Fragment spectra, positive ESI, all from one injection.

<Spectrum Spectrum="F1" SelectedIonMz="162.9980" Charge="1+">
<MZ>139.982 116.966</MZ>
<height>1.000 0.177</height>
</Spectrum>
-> Likely inorganic or metal-containing ion. A better scan would help confirm this. Observed at 4.3 min.

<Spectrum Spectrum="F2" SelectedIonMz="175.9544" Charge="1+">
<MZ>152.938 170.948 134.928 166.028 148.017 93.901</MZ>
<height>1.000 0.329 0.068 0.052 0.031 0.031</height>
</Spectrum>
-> Likely inorganic or metal-containing ion. Observed at 4.3 min.

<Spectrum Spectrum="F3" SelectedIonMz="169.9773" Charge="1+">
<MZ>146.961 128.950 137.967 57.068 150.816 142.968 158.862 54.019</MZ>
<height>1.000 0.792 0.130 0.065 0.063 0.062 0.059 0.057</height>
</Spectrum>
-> Likely inorganic or metal-containing ion. Observed at 4.3 min.

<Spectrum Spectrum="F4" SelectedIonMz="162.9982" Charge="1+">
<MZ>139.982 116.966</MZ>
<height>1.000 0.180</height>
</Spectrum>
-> Likely inorganic or metal-containing ion. Observed at 4.4 min.

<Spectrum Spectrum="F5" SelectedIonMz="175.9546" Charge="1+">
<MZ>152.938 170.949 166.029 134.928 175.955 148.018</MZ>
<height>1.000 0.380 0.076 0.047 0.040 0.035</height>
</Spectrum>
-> Likely inorganic or metal-containing ion. Observed at 4.4 min.

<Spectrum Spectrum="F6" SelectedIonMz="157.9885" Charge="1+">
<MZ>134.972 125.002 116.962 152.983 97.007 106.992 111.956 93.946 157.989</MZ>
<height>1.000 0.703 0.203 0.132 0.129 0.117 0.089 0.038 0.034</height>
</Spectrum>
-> Likely inorganic or metal-containing ion. Observed at 4.5 min.

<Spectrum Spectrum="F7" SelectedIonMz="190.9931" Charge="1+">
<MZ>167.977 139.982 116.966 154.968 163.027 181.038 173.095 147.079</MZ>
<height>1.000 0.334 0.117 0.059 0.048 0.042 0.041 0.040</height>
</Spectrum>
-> Likely inorganic or metal-containing ion. Observed at 4.5 min.

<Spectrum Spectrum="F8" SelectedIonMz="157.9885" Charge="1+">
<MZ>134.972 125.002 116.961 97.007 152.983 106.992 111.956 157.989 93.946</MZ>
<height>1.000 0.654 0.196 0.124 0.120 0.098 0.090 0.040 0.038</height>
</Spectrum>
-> Likely inorganic or metal-containing ion. Observed at 4.5 min.

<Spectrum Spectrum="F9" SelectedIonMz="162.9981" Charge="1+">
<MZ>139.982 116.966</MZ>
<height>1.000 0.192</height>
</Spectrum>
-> Likely inorganic or metal-containing ion. Observed at 4.5 min.

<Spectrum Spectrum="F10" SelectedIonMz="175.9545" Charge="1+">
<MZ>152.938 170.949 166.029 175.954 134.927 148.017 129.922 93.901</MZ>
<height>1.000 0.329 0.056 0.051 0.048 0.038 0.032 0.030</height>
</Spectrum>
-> Likely inorganic or metal-containing ion. Observed at 4.5 min.

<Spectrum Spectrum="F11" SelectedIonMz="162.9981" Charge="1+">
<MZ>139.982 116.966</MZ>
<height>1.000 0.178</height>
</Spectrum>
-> Likely inorganic or metal-containing ion. Observed at 4.6 min.

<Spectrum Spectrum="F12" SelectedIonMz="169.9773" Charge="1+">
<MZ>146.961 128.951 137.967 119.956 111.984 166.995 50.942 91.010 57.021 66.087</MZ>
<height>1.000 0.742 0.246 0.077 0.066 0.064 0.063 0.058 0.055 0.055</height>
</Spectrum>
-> Likely inorganic or metal-containing ion. Observed at 4.6 min.

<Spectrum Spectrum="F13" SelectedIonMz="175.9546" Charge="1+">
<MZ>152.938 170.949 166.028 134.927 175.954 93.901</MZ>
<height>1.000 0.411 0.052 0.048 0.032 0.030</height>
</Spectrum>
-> Likely inorganic or metal-containing ion. Observed at 4.6 min.

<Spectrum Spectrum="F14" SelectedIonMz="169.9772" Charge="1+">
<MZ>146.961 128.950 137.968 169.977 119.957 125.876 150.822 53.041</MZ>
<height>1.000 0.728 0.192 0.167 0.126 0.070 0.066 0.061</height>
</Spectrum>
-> Likely inorganic or metal-containing ion. Observed at 4.6 min.

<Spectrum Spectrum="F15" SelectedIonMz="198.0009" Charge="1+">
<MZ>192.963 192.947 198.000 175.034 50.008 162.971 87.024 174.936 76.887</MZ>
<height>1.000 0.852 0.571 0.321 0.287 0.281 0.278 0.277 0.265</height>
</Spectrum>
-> Likely inorganic or metal-containing ion. Observed at 4.6 min.

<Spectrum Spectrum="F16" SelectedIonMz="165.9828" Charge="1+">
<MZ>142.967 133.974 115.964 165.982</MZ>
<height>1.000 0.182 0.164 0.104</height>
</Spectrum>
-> Likely inorganic or metal-containing ion. Observed at 4.7 min.

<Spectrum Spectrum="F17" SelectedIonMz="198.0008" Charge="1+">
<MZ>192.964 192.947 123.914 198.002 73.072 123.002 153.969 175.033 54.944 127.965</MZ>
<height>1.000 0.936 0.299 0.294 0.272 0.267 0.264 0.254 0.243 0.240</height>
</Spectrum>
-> Likely inorganic or metal-containing ion. Observed at 4.7 min.

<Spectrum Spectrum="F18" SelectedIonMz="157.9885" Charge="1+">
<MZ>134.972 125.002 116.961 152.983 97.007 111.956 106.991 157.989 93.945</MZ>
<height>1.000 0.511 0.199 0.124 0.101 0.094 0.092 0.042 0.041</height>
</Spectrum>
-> Likely inorganic or metal-containing ion. Observed at 4.7 min.

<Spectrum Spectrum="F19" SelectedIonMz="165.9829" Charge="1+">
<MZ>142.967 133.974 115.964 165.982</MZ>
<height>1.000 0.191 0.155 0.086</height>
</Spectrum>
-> Likely inorganic or metal-containing ion. Observed at 4.7 min.

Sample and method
Mass spectrometer: LTQ Orbitrap Elite
Run type: blank
Title: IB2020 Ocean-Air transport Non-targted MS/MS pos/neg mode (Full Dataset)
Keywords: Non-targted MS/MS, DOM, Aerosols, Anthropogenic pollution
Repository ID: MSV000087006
